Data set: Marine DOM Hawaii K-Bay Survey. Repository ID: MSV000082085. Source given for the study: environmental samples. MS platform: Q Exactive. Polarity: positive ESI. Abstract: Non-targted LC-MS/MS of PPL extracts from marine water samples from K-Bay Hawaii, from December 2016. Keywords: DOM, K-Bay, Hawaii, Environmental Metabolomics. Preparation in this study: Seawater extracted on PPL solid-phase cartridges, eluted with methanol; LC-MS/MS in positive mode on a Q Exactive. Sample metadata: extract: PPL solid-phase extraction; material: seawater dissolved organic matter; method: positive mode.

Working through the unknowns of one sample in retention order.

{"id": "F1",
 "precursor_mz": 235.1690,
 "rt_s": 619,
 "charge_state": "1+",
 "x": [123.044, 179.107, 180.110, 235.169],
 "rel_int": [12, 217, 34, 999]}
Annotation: [M+H]+ of C15H22O2, probably 3,5-Ditert-butyl-4-hydroxybenzaldehyde, CC(C)(C)c1cc(C=O)cc(C(C)(C)C)c1O.
Candidates for C15H22O2 [M+H]+, with the chance of each: 3,5-Ditert-butyl-4-hydroxybenzaldehyde, CC(C)(C)c1cc(C=O)cc(C(C)(C)C)c1O, p=82%; 3,5-Di-tert-butylsalicylaldehyde, CC(C)(C)c1cc(C=O)c(O)c(C(C)(C)C)c1, p=5%; none of these, p=13%
Peak formulas, by exact mass: 123.044: C7H7O2+; 179.107: C11H15O2+ (loss of C4H8); 235.169: precursor

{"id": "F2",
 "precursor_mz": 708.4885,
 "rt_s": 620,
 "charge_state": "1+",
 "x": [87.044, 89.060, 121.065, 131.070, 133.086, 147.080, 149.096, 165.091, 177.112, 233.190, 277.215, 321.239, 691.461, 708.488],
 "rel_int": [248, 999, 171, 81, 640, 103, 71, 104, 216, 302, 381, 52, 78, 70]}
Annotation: [M+NH4]+ of C36H66O12; best candidate, uncertain: Octoxynol-11, CC(C)(C)CC(C)(C)c1ccc(OCCOCCOCCOCCOCCOCCOCCOCCOCCOCCOCCO)cc1.
Candidates for C36H66O12 [M+NH4]+, with the chance of each: Octoxynol-11, CC(C)(C)CC(C)(C)c1ccc(OCCOCCOCCOCCOCCOCCOCCOCCOCCOCCOCCO)cc1, p=58%; CCCCCCCCc1ccc(OCCOCCOCCOCCOCCOCCOCCOCCOCCOCCOCCO)cc1, p=8%; none of these, p=34%
Peak formulas, by exact mass: 87.044: C4H7O2+; 89.060: C4H9O2+; 121.065: C8H9O+; 131.070: C6H11O3+; 133.086: C6H13O3+; 147.080: C10H11O+; 149.096: C10H13O+; 165.091: C10H13O2+; 177.112: C8H17O4+; 233.190: C16H25O+; 277.215: C18H29O2+; 691.461: C36H67O12+ (loss of NH3); 708.488: precursor

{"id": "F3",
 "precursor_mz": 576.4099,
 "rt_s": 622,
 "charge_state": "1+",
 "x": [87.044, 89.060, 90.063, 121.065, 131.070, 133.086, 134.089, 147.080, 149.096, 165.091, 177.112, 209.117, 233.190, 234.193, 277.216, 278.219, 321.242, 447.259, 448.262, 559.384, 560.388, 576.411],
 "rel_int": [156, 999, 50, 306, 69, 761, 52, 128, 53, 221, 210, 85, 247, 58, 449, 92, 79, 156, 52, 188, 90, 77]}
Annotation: [M+NH4]+ of C30H54O9; best candidate, uncertain: Anapoe-X-114, CC(C)(C)CC(C)(C)c1ccc(OCCOCCOCCOCCOCCOCCOCCOCCO)cc1.
Candidates for C30H54O9 [M+NH4]+, with the chance of each: Anapoe-X-114, CC(C)(C)CC(C)(C)c1ccc(OCCOCCOCCOCCOCCOCCOCCOCCO)cc1, p=52%; CCCCCCCCc1ccc(OCCOCCOCCOCCOCCOCCOCCOCCO)cc1, p=11%; none of these, p=37%
Peak formulas, by exact mass: 87.044: C4H7O2+; 89.060: C4H9O2+; 121.065: C8H9O+; 131.070: C6H11O3+; 133.086: C6H13O3+; 147.080: C10H11O+; 149.096: C10H13O+; 165.091: C10H13O2+; 177.112: C8H17O4+; 209.117: C12H17O3+; 233.190: C16H25O+; 277.216: C18H29O2+; 447.259: C22H39O9+; 559.384: C30H55O9+ (loss of NH3); 576.411: precursor

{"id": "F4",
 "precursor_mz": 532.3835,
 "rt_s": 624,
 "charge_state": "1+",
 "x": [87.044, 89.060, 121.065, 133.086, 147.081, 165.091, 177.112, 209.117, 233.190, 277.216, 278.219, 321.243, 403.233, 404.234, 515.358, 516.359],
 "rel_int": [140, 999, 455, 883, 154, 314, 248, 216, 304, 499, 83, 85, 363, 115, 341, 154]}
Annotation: [M+NH4]+ of C28H50O8, probably CC(C)(C)CC(C)(C)c1ccc(OCCOCCOCCOCCOCCOCCOCCO)cc1.
Candidates for C28H50O8 [M+NH4]+, with the chance of each: CC(C)(C)CC(C)(C)c1ccc(OCCOCCOCCOCCOCCOCCOCCO)cc1, p=75%; none of these, p=25%
Peak formulas, by exact mass: 87.044: C4H7O2+; 121.065: C8H9O+; 147.081: C10H11O+; 165.091: C10H13O2+; 209.117: C12H17O3+; 233.190: C16H25O+; 277.216: C18H29O2+; 403.233: C20H35O8+; 515.358: C28H51O8+ (loss of NH3)

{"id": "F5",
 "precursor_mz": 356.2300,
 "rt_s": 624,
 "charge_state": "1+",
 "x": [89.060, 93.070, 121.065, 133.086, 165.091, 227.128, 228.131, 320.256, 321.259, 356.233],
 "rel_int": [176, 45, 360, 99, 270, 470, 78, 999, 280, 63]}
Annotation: Fragments with one fitting formula: 133.086 C6H13O3+, 121.065 C8H9O+, 89.060 C4H9O2+. No formula scored well. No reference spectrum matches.

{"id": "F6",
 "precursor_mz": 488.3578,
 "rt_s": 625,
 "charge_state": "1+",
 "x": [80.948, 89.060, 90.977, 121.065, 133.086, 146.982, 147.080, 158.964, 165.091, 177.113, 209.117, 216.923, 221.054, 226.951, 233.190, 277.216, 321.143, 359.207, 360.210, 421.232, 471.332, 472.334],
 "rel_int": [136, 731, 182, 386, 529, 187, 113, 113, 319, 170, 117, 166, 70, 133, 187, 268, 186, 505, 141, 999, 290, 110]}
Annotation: Ion formula C26H50NO7+; adduct and structure open.
Peak formulas, by exact mass: 121.065: C8H9O+; 147.080: C10H11O+; 165.091: C10H13O2+; 209.117: C12H17O3+; 233.190: C16H25O+; 359.207: C18H31O7+; 471.332: C26H47O7+ (loss of NH3)

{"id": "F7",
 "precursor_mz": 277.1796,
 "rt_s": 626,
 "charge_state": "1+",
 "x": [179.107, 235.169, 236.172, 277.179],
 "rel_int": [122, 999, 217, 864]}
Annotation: Ion C17H25O3+, likely [M+H]+ of C17H24O3; structure open.
Candidates for C17H24O3 [M+H]+, with the chance of each: (3,6-ditert-butyl-2-formylphenyl) acetate, CC(=O)Oc1c(C(C)(C)C)ccc(C(C)(C)C)c1C=O, p=9%; (2,6-ditert-butyl-4-formylphenyl) acetate, CC(=O)Oc1c(C(C)(C)C)cc(C=O)cc1C(C)(C)C, p=4%; CC(=O)OC=C1C=C(C(C)(C)C)C(=O)C(C(C)(C)C)=C1, p=3%; none of these, p=84%
Peak formulas, by exact mass: 179.107: C11H15O2+ (loss of C6H10O); 235.169: C15H23O2+ (loss of C2H2O); 277.179: precursor

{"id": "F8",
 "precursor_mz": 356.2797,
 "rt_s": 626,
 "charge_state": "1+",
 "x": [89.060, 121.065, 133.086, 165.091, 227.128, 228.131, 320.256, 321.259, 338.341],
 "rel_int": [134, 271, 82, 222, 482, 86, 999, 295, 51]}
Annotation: Ion formula C20H38NO4+; adduct and structure open.

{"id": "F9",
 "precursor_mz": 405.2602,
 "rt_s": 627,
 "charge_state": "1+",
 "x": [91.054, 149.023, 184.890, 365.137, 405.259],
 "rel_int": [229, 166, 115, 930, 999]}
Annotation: Tentative composition C22H38NaO5+. A better scan would help confirm this.

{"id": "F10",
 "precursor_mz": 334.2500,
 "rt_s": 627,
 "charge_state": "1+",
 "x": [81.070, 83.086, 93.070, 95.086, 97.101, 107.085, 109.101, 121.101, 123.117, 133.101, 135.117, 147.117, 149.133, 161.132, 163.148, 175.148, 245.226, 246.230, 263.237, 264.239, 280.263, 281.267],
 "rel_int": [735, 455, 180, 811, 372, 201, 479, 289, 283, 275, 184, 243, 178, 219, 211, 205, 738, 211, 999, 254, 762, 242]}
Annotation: Fragments with one fitting formula: 163.148 C12H19+, 161.132 C12H17+, 149.133 C11H17+, 147.117 C11H15+, 135.117 C10H15+, 133.101 C10H13+, 123.117 C9H15+, 121.101 C9H13+, 109.101 C8H13+, 107.085 C8H11+, 97.101 C7H13+, 95.086 C7H11+, 93.070 C7H9+, 83.086 C6H11+, 81.070 C6H9+. No formula scored well. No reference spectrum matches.

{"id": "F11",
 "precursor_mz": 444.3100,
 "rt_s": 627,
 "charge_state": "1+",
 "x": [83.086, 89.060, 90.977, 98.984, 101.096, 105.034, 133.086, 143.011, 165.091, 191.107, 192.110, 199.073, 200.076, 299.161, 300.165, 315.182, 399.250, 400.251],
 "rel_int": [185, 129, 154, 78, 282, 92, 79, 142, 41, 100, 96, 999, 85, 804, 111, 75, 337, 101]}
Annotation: Ion C20H47NO7P+, likely [M+NH4]+ of C20H43O7P; structure open.
Candidates for C20H43O7P [M+NH4]+, with the chance of each: CCCCCCOCCOP(=O)(OCCOCCCC)OCCOCCCC (in silico), p=10%; none of these, p=90%
Peak formulas, by exact mass: 83.086: C6H11+; 89.060: C4H9O2+; 98.984: H4O4P+; 101.096: C6H13O+; 105.034: C7H5O+; 133.086: C6H13O3+; 143.011: C2H8O5P+; 165.091: C10H13O2+; 191.107: C12H15O2+; 199.073: C6H16O5P+; 299.161: C12H28O6P+; 399.250: C18H40O7P+ (loss of C2H7N)

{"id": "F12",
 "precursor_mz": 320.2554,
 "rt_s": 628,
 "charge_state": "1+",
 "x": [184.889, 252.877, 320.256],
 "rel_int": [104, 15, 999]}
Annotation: Ion formula C18H35NNaO2+; adduct and structure open. This ion alone may not settle the call.

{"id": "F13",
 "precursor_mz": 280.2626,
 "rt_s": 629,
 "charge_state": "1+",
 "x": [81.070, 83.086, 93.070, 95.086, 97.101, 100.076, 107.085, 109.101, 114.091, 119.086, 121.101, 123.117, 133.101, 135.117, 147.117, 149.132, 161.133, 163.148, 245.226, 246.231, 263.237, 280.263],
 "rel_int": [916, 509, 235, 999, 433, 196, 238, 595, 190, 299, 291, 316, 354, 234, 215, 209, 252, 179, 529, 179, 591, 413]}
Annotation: Probably FA 18:2 amide, C18H33NO, as [M+H]+.
Peak formulas, by exact mass: 81.070: C6H9+; 83.086: C6H11+; 93.070: C7H9+; 95.086: C7H11+; 97.101: C7H13+; 100.076: C5H10NO+; 107.085: C8H11+; 109.101: C8H13+; 114.091: C6H12NO+; 119.086: C9H11+; 121.101: C9H13+; 123.117: C9H15+; 133.101: C10H13+; 135.117: C10H15+; 147.117: C11H15+; 149.132: C11H17+; 163.148: C12H19+; 245.226: C18H29+ (loss of H2O + NH3); 263.237: C18H31O+ (loss of NH3); 280.263: precursor

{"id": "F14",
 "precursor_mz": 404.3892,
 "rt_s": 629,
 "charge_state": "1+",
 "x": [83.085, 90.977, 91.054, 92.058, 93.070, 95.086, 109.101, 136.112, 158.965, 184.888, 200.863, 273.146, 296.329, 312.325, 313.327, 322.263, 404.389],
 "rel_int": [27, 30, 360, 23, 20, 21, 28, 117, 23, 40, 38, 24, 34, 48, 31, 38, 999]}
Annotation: Tentative composition C27H50NO+.
Candidates for C27H50NO [M]+, with the chance of each: benzyl-(1-hydroxyoctadecan-2-yl)-dimethylazanium, CCCCCCCCCCCCCCCCC(CO)[N+](C)(C)Cc1ccccc1, p=11%; none of these, p=89%
Peak formulas, by exact mass: 83.085: C6H11+; 91.054: C7H7+; 93.070: C7H9+; 95.086: C7H11+; 109.101: C8H13+; 136.112: C9H14N+; 312.325: C20H42NO+ (loss of C7H8); 404.389: precursor

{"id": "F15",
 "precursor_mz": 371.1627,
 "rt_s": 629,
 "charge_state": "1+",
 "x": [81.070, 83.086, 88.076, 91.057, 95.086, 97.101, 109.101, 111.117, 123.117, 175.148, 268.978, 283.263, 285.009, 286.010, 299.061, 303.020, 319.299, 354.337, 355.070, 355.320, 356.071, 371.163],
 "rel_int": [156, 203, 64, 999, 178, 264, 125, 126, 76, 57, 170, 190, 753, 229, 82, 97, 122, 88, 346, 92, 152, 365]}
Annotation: Fragments with one fitting formula: 123.117 C9H15+, 111.117 C8H15+, 109.101 C8H13+, 97.101 C7H13+, 95.086 C7H11+, 88.076 C4H10NO+, 83.086 C6H11+, 81.070 C6H9+. No formula scored well. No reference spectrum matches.

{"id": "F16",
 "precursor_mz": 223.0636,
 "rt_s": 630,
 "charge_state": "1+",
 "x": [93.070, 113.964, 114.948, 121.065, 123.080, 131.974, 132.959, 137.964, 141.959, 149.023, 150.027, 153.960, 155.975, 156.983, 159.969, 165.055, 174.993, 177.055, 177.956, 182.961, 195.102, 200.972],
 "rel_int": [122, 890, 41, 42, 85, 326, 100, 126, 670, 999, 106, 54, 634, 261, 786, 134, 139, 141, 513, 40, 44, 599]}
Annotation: Reads as inorganic or metal-containing ion.

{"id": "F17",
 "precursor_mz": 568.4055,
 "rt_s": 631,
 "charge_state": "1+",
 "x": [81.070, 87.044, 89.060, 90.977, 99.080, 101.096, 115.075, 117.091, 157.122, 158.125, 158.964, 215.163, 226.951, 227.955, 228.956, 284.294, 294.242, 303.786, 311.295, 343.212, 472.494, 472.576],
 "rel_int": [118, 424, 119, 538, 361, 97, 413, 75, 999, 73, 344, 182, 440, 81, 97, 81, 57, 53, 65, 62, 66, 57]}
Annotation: Ion C28H58NO10+, likely [M+NH4]+ of C28H54O10; structure open.
Peak formulas, by exact mass: 81.070: C6H9+; 87.044: C4H7O2+; 89.060: C4H9O2+; 99.080: C6H11O+; 101.096: C6H13O+; 115.075: C6H11O2+; 117.091: C6H13O2+; 157.122: C9H17O2+; 215.163: C12H23O3+; 284.294: C18H38NO+; 294.242: C18H32NO2+; 311.295: C20H39O2+

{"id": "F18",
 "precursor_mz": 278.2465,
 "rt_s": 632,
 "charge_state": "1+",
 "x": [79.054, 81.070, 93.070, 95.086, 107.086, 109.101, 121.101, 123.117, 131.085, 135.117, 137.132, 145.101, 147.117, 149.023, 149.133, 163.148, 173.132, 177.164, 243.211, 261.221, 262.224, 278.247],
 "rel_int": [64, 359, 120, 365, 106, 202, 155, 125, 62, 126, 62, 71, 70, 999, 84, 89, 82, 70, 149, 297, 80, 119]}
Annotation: Tentative composition C18H32NO+.
Peak formulas, by exact mass: 79.054: C6H7+; 81.070: C6H9+; 93.070: C7H9+; 95.086: C7H11+; 107.086: C8H11+; 109.101: C8H13+; 121.101: C9H13+; 123.117: C9H15+; 131.085: C10H11+; 135.117: C10H15+; 137.132: C10H17+; 145.101: C11H13+; 147.117: C11H15+; 149.133: C11H17+; 163.148: C12H19+; 177.164: C13H21+; 243.211: C18H27+ (loss of H2O + NH3); 261.221: C18H29O+ (loss of NH3); 278.247: precursor

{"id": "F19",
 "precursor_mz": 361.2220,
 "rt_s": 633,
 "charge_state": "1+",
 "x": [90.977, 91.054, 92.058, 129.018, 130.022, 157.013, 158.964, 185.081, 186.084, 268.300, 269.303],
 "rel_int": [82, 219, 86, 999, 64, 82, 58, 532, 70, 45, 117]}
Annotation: [M+H]+ of C18H32O7, probably Tributyl citrate, CCCCOC(=O)CC(O)(CC(=O)OCCCC)C(=O)OCCCC. Class: Carboxylic acids and derivatives.
Candidates for C18H32O7 [M+H]+, with the chance of each: Tributyl citrate, CCCCOC(=O)CC(O)(CC(=O)OCCCC)C(=O)OCCCC, p=75%; tris(2-methylpropyl) 2-hydroxypropane-1,2,3-tricarboxylate, CC(C)COC(=O)CC(O)(CC(=O)OCC(C)C)C(=O)OCC(C)C, p=6%; dibutyl 2-(1-butylperoxyethenyl)-2-hydroxybutanedioate, C=C(OOCCCC)C(O)(CC(=O)OCCCC)C(=O)OCCCC, p=5%; none of these, p=14%
Peak formulas, by exact mass: 91.054: C7H7+; 129.018: C5H5O4+; 157.013: C6H5O5+; 185.081: C9H13O4+

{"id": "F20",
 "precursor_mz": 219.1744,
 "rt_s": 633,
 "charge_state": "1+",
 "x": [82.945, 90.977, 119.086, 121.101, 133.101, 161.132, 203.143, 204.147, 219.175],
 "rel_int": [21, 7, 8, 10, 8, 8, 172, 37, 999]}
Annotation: Ion C15H23O+, likely [M+H]+ of C15H22O; structure open.
Candidates for C15H22O [M+H]+, with the chance of each: 3,5-Di-tert-butylbenzaldehyde, CC(C)(C)c1cc(C=O)cc(C(C)(C)C)c1, p=10%; none of these, p=90%
Peak formulas, by exact mass: 119.086: C9H11+; 121.101: C9H13+ (loss of C6H10O); 133.101: C10H13+ (loss of C5H10O); 161.132: C12H17+ (loss of C3H6O); 203.143: C14H19O+ (loss of CH4); 219.175: precursor

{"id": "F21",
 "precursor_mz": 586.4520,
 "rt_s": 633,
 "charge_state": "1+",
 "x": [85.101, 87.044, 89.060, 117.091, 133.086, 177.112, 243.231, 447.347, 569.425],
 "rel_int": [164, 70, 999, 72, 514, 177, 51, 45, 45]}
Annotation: [M+NH4]+ of C29H60O10; probably CCCCCCCCCCCOCCOCCOCCOCCOCCOCCOCCOCCOCCO or a near isomer.
Candidates for C29H60O10 [M+NH4]+, with the chance of each: CCCCCCCCCCCOCCOCCOCCOCCOCCOCCOCCOCCOCCO, p=70%; none of these, p=30%
Peak formulas, by exact mass: 85.101: C6H13+; 87.044: C4H7O2+; 89.060: C4H9O2+; 117.091: C6H13O2+; 133.086: C6H13O3+; 177.112: C8H17O4+; 243.231: C15H31O2+; 569.425: C29H61O10+ (loss of NH3)

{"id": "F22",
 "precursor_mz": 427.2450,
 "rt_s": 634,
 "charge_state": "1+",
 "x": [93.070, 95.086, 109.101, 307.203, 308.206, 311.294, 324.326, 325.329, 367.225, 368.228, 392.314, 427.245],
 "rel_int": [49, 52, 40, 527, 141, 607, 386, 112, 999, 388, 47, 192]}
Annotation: Ion C24H36NaO5+, likely [M+Na]+ of C24H36O5; structure open.
